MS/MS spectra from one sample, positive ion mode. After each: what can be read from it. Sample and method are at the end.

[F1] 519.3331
strong (>30%): 119.086 [C9H11+] 147.117 [C11H15+] 167.055 [C5H11O6+] 187.148 [C14H19+] 191.143 [C13H19O+] 201.164 [C15H21+] 299.061 455.315 [C29H43O4+ loss of CH2O2 + H2O]
medium (5-30%): 91.058 105.070 [C8H9+] 107.086 [C8H11+] 131.086 [C10H11+] 133.101 135.117 [C10H15+] 145.101 [C11H13+] 159.117 [C12H15+] 161.132 [C12H17+] 163.150 173.132 [C13H17+] 175.148 [C13H19+] 185.132 [C14H17+] 188.154 189.130 189.164 [C14H21+] 202.167 203.143 [C14H19O+] 223.063 225.043 235.132 [C14H19O3+] 300.062 344.976 391.299 [C28H39O+ loss of C2H8O6] 409.310 [C28H41O2+ loss of C2H6O5] 410.313 437.305 [C29H41O3+ loss of CH6O4] 456.319
Call: Likely formula C30H46O7 ([M+H]+, ion C30H47O7+). Observed at 233 s.

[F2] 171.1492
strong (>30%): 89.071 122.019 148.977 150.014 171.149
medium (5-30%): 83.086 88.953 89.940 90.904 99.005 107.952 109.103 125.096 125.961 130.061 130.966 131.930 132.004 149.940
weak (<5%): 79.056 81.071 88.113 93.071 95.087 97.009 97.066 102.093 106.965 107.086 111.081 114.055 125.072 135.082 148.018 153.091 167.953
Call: Ion formula probably C9H19N2O+. The call may need more than this one scan. Much of the strong signal is not assigned to this ion. Observed at 234 s.

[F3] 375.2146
strong (>30%): 375.214 [precursor]
medium (5-30%): 357.203 [C20H30NaO4+ loss of H2O]
weak (<5%): 81.071 93.071 95.086 [C7H11+] 107.087 121.103 289.142 [C15H22NaO4+ loss of C5H10O] 315.199 317.216 339.200 357.164 358.206 359.225
Call: Likely formula C20H32O5 ([M+Na]+, ion C20H32NaO5+). This scan alone may not settle the call. Observed at 234 s.
Candidates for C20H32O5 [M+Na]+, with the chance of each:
- Thromboxane A2, CCCCCC(O)C=CC1OC2CC(O2)C1CC=CCCCC(=O)O (0.13)
- none of these (0.87)

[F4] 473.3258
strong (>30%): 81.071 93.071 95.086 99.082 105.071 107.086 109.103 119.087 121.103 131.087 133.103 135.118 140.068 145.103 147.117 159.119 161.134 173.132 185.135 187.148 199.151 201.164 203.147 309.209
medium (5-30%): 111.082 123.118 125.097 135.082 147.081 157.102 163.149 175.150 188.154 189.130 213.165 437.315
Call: Composition C29H45O5+; not identified further. Another ion of the same compound would help confirm this. Observed at 236 s.

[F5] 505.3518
strong (>30%): 95.086 [C7H11+] 107.086 [C8H11+] 119.086 [C9H11+] 133.101 145.101 [C11H13+] 147.117 [C11H15+] 159.117 [C12H15+] 173.133 [C13H17+] 175.148 [C13H19+] 177.164 [C13H21+] 185.132 [C14H17+] 187.148 [C14H19+] 199.148 [C15H19+] 201.164 [C15H21+] 203.143 [C14H19O+] 205.159 [C14H21O+] 405.315 [C29H41O+ loss of CH8O5] 469.331 [C30H45O4+ loss of 2 H2O]
medium (5-30%): 93.070 [C7H9+] 105.070 [C8H9+] 109.101 [C8H13+] 121.101 125.096 [C8H13O+] 131.085 [C10H11+] 135.118 161.132 [C12H17+] 171.117 [C13H15+] 188.151 189.164 [C14H21+] 191.143 [C13H19O+] 213.164 [C16H21+] 219.174 [C15H23O+] 406.317 423.325 [C29H43O2+ loss of CH6O4] 451.320 [C30H43O3+ loss of 3 H2O] 470.336
Call: Tentatively Arjungenin, CC1(C)CCC2(C(=O)O)CCC3(C)C(=CCC4C5(C)CC(O)C(O)C(C)(CO)C5CCC43C)C2C1O or a related isomer (C30H48O6, [M+H]+). Observed at 238 s.
Candidates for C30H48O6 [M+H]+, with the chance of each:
- Myrianthic acid, CC1CCC2(C(=O)O)CCC3(C)C(=CCC4C5(C)CC(O)C(O)C(C)(CO)C5CCC43C)C2C1(C)O (0.15)
- Arjungenin, CC1(C)CCC2(C(=O)O)CCC3(C)C(=CCC4C5(C)CC(O)C(O)C(C)(CO)C5CCC43C)C2C1O (0.10)
- 1,2,3,19-Tetrahydroxyurs-12-en-28-oic acid, CC1CCC2(C(=O)O)CCC3(C)C(=CCC4C5(C)C(O)C(O)C(O)C(C)(C)C5CCC43C)C2C1(C)O (0.04)
- none of these (0.71)

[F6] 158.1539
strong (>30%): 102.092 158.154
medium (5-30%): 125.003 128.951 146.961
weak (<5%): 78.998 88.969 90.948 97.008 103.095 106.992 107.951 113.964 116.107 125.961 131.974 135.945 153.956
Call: Ion formula probably C9H20NO+. Observed at 239 s.

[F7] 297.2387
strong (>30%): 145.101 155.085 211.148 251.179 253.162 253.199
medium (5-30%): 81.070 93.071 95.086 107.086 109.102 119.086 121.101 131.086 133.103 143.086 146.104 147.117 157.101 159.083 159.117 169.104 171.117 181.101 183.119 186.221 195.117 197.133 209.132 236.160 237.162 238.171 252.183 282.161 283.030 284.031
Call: Fragments with one fitting formula: 95.086 C7H11+, 81.070 C6H9+. Observed at 239 s.

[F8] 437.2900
strong (>30%): 81.070 [C6H9+] 95.086 [C7H11+] 109.101 [C8H13+] 121.101 123.117 [C9H15+] 135.117 [C10H15+] 147.044 [C9H7O2+] 255.232 [C16H31O2+ loss of C9H10O4] 273.242 [C16H33O3+ loss of C9H8O3]
medium (5-30%): 79.055 [C6H7+] 82.074 83.086 [C6H11+] 85.065 [C5H9O+] 93.070 [C7H9+] 97.102 [C7H13+] 99.082 107.086 [C8H11+] 122.106 136.120 137.132 [C10H17+] 148.047 149.134 151.148 [C11H19+] 163.150 219.211 [C16H27+] 220.215 237.221 [C16H29O+] 256.235 274.250
weak (<5%): 96.090 110.106 113.098 119.051 124.120 165.057 177.166
Call: Likely formula C25H40O6 ([M+H]+, ion C25H41O6+). Observed at 241 s.
Candidates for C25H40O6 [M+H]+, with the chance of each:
- O=C(C=Cc1ccc(O)cc1)OC(CCCCCCO)CCCCCCCC(O)CO (in silico) (0.15)
- none of these (0.85)

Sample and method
Source given for the study: Homo sapiens
Mass spectrometer: Q Exactive
Study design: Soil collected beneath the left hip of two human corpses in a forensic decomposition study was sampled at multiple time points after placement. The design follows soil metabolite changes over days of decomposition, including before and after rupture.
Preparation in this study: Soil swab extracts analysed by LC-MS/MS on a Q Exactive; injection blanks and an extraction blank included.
Treatment: corpse decomposition
Setting: pine forest
Material: soil beneath corpse left hip
Health: pre rupture
Time: 0 days since placement
Study: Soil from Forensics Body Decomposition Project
